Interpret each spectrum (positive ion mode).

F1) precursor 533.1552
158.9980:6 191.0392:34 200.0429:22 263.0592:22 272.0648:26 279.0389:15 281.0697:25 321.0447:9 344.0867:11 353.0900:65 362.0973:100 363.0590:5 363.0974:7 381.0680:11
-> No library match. Tentative formulas, best first: C20H29N4O11S+ (100% of fragment height). Precursor loses C6H12O6 to 353.0900. Observed at 0.4 min.

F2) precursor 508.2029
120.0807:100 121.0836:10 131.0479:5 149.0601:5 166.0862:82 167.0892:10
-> Ion formula probably C21H34NO13+. Another ion of the same compound would help confirm this. (p = 0.86). Observed at 0.5 min.
Peaks: 120.0807 = C8H10N+; 149.0601 = C9H9O2+; 166.0862 = C9H12NO2+

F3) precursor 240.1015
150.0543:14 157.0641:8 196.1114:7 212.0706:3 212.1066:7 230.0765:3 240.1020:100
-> The ion is C15H14NO2+. A better scan would help confirm this. (p = 0.94). Observed at 0.5 min.
Peaks: 150.0543 = C8H8NO2+; 157.0641 = C11H9O+; 196.1114 = C14H14N+; 212.0706 = C13H10NO2+; 212.1066 = C14H14NO+; 240.1020 = C15H14NO2+ (precursor)

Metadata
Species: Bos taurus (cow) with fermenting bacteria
Instrument: maXis
Material: milk with yogurt culture
Extract: ethanol-water (19:1)
Brand: homemade (Horizon milk + Voskos yogurt)
Method: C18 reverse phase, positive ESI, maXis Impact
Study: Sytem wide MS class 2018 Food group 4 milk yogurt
Tags: yogurt, milk, food, GFOP
